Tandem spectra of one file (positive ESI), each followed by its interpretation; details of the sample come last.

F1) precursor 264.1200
>50%: 128.0706 [C6H10NO2+]. 15-50%: 264.1232 [C14H18NO4+ (precursor)]. 4-15%: 70.0654 [C4H8N+] 72.0811 [C4H10N+] 82.0652 [C5H8N+] 86.0965 [C5H12N+] 100.0756 [C5H10NO+] 105.0699 [C8H9+] 112.0758 [C6H10NO+] 122.0964 [C8H12N+] 218.1179 [C13H16NO2+ (CH2O2 lost)]. <4%: 84.0445 116.0702 127.0324.
-> Likely formula C14H17NO4 ([M+H]+, ion C14H18NO4+). Confidence 0.73. Retention time: 0.8 min.

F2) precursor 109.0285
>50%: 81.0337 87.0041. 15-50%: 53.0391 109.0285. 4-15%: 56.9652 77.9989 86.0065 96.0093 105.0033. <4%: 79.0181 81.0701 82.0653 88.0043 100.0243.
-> The ion is C6H5O2+. Some main peaks are unassigned, so the spectrum may be mixed. Retention time: 1.0 min.

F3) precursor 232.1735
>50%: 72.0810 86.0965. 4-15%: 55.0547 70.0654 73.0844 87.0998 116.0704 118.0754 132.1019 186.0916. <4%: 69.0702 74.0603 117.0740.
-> [M+H]+ of C11H22N2O3; a weak lead is ValylIsoleucine, CCC(C)C(NC(=O)C(N)C(C)C)C(=O)O or something close to it. Likely class: Carboxylic acids and derivatives. The selected precursor is its M+1 isotope peak. Confidence 0.51. Retention time: 0.7 min.

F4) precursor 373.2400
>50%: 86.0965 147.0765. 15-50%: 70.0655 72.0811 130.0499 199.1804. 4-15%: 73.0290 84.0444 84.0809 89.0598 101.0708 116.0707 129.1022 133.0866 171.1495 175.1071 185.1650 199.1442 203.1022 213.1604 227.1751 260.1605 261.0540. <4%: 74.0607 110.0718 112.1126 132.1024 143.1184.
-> Small ions: 171.1495 C9H19N2O+, 147.0765 C5H11N2O3+, 130.0499 C5H8NO3+, 116.0707 C5H10NO2+, 89.0598 C4H9O2+, 86.0965 C5H12N+, 84.0809 C5H10N+, 84.0444 C4H6NO+, 72.0811 C4H10N+, 70.0655 C4H8N+. No formula scored well. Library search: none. Retention time: 1.0 min.

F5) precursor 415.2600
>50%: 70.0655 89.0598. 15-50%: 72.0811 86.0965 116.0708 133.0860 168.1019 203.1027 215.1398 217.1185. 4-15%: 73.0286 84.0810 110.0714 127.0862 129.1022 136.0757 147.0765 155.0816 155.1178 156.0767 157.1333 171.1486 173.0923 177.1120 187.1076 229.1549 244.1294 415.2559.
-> Small ions: 156.0767 C6H10N3O2+, 155.0816 C7H11N2O2+, 147.0765 C5H11N2O3+, 136.0757 C8H10NO+, 133.0860 C6H13O3+, 116.0708 C5H10NO2+, 89.0598 C4H9O2+, 86.0965 C5H12N+, 84.0810 C5H10N+, 73.0286 C3H5O2+, 72.0811 C4H10N+, 70.0655 C4H8N+. No formula scored well. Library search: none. Retention time: 0.9 min.

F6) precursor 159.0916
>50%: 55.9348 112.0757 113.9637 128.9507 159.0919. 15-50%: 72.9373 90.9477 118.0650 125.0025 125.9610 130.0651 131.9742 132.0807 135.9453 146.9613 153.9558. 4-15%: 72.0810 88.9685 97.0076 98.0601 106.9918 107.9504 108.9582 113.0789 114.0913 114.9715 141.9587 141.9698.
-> Best ion formula, uncertain: C10H11N2+. Some main peaks are unassigned, so the spectrum may be mixed. Retention time: 0.8 min.

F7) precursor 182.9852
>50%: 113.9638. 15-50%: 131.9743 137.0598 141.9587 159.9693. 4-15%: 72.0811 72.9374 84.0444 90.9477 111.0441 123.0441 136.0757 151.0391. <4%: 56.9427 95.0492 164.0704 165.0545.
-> Reads as inorganic or metal-containing ion. Confidence 0.80. Retention time: 0.8 min.

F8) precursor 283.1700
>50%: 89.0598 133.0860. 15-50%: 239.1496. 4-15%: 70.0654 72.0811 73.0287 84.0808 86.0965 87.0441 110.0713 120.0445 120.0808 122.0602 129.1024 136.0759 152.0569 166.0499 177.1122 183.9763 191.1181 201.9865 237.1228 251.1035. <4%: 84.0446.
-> Small ions: 133.0860 C6H13O3+, 120.0808 C8H10N+, 89.0598 C4H9O2+, 87.0441 C4H7O2+, 86.0965 C5H12N+, 84.0808 C5H10N+, 73.0287 C3H5O2+, 72.0811 C4H10N+, 70.0654 C4H8N+. No formula scored well. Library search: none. Retention time: 0.9 min.

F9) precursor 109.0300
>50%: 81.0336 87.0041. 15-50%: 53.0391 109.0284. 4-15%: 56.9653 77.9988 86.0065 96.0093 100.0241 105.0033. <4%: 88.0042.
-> Likely formula C6H4O2 ([M+H]+, ion C6H5O2+). Retention time: 0.8 min.

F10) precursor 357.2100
>50%: 86.0965 [C5H12N+]. 15-50%: 70.0654 [C4H8N+] 72.0810 [C4H10N+] 84.0809 [C5H10N+] 116.0705 [C5H10NO2+] 129.1021 [C6H13N2O+] 242.1497 [C11H20N3O3+]. 4-15%: 73.0285 [C3H5O2+] 84.0445 [C4H6NO+] 97.0283 [C5H5O2+] 102.0549 [C4H8NO2+] 110.0713 [C5H8N3+] 112.1121 [C7H14N+] 130.0499 [C5H8NO3+] 131.1177 [C6H15N2O+] 133.0606 [C4H9N2O3+] 148.0605 [C5H10NO4+] 169.0492 [C8H9O4+] 173.0918 [C7H13N2O3+] 183.1134 [C9H15N2O2+] 183.1496 [C10H19N2O+] 187.1076 [C8H15N2O3+] 197.1281 [C10H17N2O2+] 197.1644 [C11H21N2O+] 215.1391 [C10H19N2O3+] 225.1242 [C11H17N2O3+] 227.1037 [C10H15N2O4+] 243.1335 [C11H19N2O4+].
-> Best ion formula, uncertain: C16H29N4O5+. Confidence 0.76. Retention time: 0.8 min.

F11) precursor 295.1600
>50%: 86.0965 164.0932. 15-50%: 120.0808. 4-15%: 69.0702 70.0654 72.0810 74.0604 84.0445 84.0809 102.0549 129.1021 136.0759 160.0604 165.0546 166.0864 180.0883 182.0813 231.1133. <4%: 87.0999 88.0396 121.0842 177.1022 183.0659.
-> Small ions: 120.0808 C8H10N+, 102.0549 C4H8NO2+, 86.0965 C5H12N+, 84.0809 C5H10N+, 84.0445 C4H6NO+, 74.0604 C3H8NO+, 72.0810 C4H10N+, 70.0654 C4H8N+, 69.0702 C5H9+. No formula scored well. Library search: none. Retention time: 0.9 min.

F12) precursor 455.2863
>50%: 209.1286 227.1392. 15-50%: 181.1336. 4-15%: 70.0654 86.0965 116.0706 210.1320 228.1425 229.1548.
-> Small ions: 116.0706 C5H10NO2+, 86.0965 C5H12N+, 70.0654 C4H8N+. Ranked ion formulas (unconfirmed): C22H39N4O6+, score 0.39. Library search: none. Retention time: 0.9 min.

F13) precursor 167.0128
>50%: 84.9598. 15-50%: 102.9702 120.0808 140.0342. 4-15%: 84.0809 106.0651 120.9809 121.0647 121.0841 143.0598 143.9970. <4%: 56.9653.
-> Likely calcium adduct ion: CaC5H7N2O2+. Confidence 0.86. Retention time: 0.7 min.

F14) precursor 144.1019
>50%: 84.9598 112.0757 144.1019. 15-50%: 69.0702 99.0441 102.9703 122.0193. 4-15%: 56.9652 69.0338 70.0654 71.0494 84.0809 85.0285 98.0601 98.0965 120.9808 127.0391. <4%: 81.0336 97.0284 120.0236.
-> Best ion formula, uncertain: C7H14NO2+. Retention time: 0.9 min.

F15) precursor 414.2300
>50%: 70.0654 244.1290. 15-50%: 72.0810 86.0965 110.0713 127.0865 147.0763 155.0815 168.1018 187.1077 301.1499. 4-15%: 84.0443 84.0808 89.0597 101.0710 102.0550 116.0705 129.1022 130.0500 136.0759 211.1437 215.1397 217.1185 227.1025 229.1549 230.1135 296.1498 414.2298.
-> Small ions: 155.0815 C7H11N2O2+, 147.0763 C5H11N2O3+, 136.0759 C8H10NO+, 130.0500 C5H8NO3+, 116.0705 C5H10NO2+, 101.0710 C4H9N2O+, 89.0597 C4H9O2+, 86.0965 C5H12N+, 84.0808 C5H10N+, 84.0443 C4H6NO+, 72.0810 C4H10N+, 70.0654 C4H8N+. No formula scored well. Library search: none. Retention time: 0.7 min.

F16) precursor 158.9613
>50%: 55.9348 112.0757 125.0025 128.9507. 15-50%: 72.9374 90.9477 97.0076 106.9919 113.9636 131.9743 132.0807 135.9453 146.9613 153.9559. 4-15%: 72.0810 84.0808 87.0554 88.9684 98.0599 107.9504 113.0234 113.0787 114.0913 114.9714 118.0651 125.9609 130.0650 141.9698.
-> Likely iron adduct ion: FeC3H5NO3+. Confidence 0.97. Retention time: 0.7 min.

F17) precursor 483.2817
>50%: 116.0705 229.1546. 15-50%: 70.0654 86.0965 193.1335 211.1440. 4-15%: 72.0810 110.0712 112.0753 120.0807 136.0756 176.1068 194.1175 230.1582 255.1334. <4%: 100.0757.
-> Small ions: 120.0807 C8H10N+, 116.0705 C5H10NO2+, 110.0712 C5H8N3+, 86.0965 C5H12N+, 72.0810 C4H10N+, 70.0654 C4H8N+. No formula scored well. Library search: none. Retention time: 0.7 min.

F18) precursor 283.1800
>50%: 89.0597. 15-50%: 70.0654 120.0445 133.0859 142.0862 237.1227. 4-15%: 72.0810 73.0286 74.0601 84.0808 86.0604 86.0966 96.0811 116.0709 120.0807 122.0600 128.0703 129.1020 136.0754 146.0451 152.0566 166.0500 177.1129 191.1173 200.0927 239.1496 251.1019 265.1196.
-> Small ions: 133.0859 C6H13O3+, 120.0807 C8H10N+, 96.0811 C6H10N+, 89.0597 C4H9O2+, 86.0966 C5H12N+, 86.0604 C4H8NO+, 84.0808 C5H10N+, 74.0601 C3H8NO+, 73.0286 C3H5O2+, 72.0810 C4H10N+, 70.0654 C4H8N+. No formula scored well. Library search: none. Retention time: 0.7 min.

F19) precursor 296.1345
>50%: 164.0932 [C7H10N5+]. 15-50%: 86.0965 [C5H12N+] 296.1342 [C12H18N5O4+ (precursor)]. 4-15%: 120.0808 [C8H10N+]. <4%: 165.0970 180.0879.
-> [M+H]+ of C12H17N5O4; a weak lead is N6,N6-Dimethyladenosine, CN(C)c1ncnc2c1ncn2C1OC(CO)C(O)C1O or something close to it. Likely class: Purine nucleosides. Confidence 0.64. Retention time: 0.9 min.
Structure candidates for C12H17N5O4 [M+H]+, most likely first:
  n6-ethyladenosine, CCNc1ncnc2c1ncn2C1OC(CO)C(O)C1O 30%
  N6,N6-Dimethyladenosine, CN(C)c1ncnc2c1ncn2C1OC(CO)C(O)C1O 7%
  none of these 63%

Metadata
Source given for the study: environmental samples
Mass spectrometer: Q Exactive
Preparation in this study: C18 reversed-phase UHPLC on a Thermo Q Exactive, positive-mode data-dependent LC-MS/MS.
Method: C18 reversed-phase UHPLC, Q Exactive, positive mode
Title: EMP 500 Metabolomics
Keywords: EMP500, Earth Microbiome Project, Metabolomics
